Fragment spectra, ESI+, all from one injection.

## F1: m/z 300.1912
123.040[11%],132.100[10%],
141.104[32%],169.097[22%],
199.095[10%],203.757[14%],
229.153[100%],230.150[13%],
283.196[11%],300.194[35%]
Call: Ion C14H26N3O4+, likely [M+H]+ of C14H25N3O4; structure open. Estimated probability 0.87. Retention 66 s.
Assigned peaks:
- 123.040 C2H7N2O4+
- 169.097 C8H13N2O2+
- 199.095 C8H13N3O3+•
- 229.153 C11H21N2O3+ loss of C3H5NO
- 230.150 C10H20N3O3+ loss of C4H6O
- 300.194 C14H26N3O4+ (precursor)
Chance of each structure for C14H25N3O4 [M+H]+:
- Ala-Pro-Ile, CCC(C)C(NC(=O)C1CCCN1C(=O)C(C)N)C(=O)O: 29%
- Ala-Pro-Leu, CC(C)CC(NC(=O)C1CCCN1C(=O)C(C)N)C(=O)O: 11%
- CCC(C)C(NC(=O)C1CCCN1C(=O)CNC)C(=O)O (in silico): 3%
- not listed: 57%

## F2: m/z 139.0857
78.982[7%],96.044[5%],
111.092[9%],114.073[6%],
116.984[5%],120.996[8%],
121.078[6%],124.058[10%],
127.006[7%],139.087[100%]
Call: Ion formula C7H11N2O+; adduct and structure open. This scan alone may not settle the call. Retention 76 s.

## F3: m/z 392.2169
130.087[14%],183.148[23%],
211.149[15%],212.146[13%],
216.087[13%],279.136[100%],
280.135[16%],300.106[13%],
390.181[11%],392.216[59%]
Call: Ion C20H30N3O5+, likely [M+H]+ of C20H29N3O5; structure open. This scan alone may not settle the call. Estimated probability 0.70. Retention 143 s.
Assigned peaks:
- 130.087 C6H12NO2+
- 183.148 C10H19N2O+
- 211.149 C16H19+
- 216.087 C9H14NO5+
- 392.216 C20H30N3O5+ (precursor)
Chance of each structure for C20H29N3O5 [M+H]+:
- Tyr-Pro-Ile, CCC(C)C(NC(=O)C1CCCN1C(=O)C(N)Cc1ccc(O)cc1)C(=O)O: 19%
- Tyr-Pro-Leu, CC(C)CC(NC(=O)C1CCCN1C(=O)C(N)Cc1ccc(O)cc1)C(=O)O: 16%
- not listed: 65%

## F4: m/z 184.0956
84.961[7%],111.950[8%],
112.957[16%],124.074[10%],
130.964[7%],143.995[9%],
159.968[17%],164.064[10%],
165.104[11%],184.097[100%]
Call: Tentative composition C9H14NO3+. This scan alone may not settle the call. Retention 144 s.

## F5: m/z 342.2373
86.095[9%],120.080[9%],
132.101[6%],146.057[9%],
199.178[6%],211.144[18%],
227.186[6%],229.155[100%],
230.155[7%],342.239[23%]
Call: [M+H]+ of C17H31N3O4; a weak lead is diprotin A, CCC(C)C(N)C(=O)N1CCCC1C(=O)NC(C(=O)O)C(C)CC or something close to it. Estimated probability 0.58. Retention 149 s.
Assigned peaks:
- 86.095 C5H12N+
- 120.080 C8H10N+
- 132.101 C6H14NO2+
- 211.144 C11H19N2O2+
- 229.155 C11H21N2O3+
- 342.239 C17H32N3O4+ (precursor)
Chance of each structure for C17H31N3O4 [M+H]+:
- diprotin A, CCC(C)C(N)C(=O)N1CCCC1C(=O)NC(C(=O)O)C(C)CC: 34%
- not listed: 66%

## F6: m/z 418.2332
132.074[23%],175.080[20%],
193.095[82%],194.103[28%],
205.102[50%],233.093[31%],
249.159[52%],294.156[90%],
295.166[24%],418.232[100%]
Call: Unassigned. Retention 163 s.

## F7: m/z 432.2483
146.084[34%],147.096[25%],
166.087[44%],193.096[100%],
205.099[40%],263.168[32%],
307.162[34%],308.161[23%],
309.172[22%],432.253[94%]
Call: No confident match or formula. Retention 168 s.

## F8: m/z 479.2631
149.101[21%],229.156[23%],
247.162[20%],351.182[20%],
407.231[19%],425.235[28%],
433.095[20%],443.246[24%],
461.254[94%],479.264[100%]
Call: Ion formula C26H39O8+; adduct and structure open. This scan alone may not settle the call. Some main peaks are unassigned, so the spectrum may be mixed. Retention 176 s.

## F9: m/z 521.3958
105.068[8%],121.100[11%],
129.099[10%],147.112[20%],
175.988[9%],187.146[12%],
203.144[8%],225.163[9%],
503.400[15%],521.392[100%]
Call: Tentative composition C30H53N2O5+. This scan alone may not settle the call. Retention 188 s.

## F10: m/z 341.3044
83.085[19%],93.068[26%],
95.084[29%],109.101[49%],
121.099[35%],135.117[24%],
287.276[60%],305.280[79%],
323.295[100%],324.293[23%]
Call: Ion formula C21H41O3+; adduct and structure open. Retention 341 s.

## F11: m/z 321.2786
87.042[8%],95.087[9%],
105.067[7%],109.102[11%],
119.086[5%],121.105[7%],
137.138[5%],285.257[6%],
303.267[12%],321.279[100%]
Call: Ion formula C21H37O2+; adduct and structure open. Retention 352 s.
